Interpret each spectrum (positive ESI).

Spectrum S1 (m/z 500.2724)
* 120.966 378
* 164.008 516 = C2H8NNaO4P+
* 184.073 224
* 337.273 999
* 338.276 335
* 359.256 181 = C21H36NaO3+ (C2H8NO4P lost)
* 445.230 161 = C20H39NaO7P+ (C3H5N lost)
* 455.186 210
* 457.229 507 = C21H39NaO7P+ (C2H5N lost)
* 473.198 210
What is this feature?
Tentative composition C23H44NNaO7P+. Class: Glycerophospholipids. RT 5.5 min.

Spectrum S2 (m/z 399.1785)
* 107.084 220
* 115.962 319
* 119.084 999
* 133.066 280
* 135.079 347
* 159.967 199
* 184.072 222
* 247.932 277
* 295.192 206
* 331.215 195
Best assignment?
Composition C23H27O6+; not identified further. This scan alone may not settle the call. Some main peaks are unassigned, so the spectrum may be mixed. RT 5.4 min.

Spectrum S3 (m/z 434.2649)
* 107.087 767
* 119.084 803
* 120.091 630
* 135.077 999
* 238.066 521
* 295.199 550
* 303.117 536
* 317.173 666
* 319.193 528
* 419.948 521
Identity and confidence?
Composition C21H41NO6P+; not identified further. Another ion of the same compound would help confirm this. Some main peaks are unassigned, so the spectrum may be mixed. RT 5.3 min.

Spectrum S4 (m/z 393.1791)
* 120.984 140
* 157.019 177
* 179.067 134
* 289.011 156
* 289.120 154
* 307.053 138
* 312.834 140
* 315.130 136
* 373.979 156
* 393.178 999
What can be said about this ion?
Tentative composition C19H31NaO5P+. Another ion of the same compound would help confirm this. Some main peaks are unassigned, so the spectrum may be mixed. RT 5.6 min.

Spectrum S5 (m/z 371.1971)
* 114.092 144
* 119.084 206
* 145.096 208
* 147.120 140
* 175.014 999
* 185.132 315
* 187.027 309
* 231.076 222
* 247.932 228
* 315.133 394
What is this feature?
Tentative composition C19H32O5P+. This scan alone may not settle the call. Some main peaks are unassigned, so the spectrum may be mixed. RT 5.6 min.

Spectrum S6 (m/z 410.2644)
* 134.066 115
* 155.007 167
* 204.037 114
* 238.251 999 = C16H32N+ (C3H9O6P lost)
* 239.253 225
* 256.262 360 = C16H34NO+ (C3H7O5P lost)
* 274.248 133
* 303.316 122
* 331.210 114
* 392.259 146
Which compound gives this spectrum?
Likely the lipid LPE O-14:1 (C19H40NO6P, [M+H]+). This scan alone may not settle the call. RT 5.2 min.

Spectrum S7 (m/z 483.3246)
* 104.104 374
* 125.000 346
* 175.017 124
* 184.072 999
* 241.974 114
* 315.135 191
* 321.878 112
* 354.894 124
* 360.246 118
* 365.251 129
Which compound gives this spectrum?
Not annotated. RT 5.5 min.

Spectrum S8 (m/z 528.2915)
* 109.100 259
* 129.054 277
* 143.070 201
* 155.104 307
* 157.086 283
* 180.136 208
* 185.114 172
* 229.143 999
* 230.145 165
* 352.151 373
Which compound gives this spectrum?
Tentative formulas, best first: C28H43NNaO7+ 0.10. RT 5.3 min.

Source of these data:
Organism or sample type: Homo sapiens
Mass spectrometer: maXis
Study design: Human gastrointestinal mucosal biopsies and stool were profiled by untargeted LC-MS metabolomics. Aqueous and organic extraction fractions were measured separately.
Sample metadata: material: gastrointestinal mucosal biopsy or stool; method: organic extract, maXis
Project: Human dataset
Keywords: Human, Gastrointestinal tract
Accession: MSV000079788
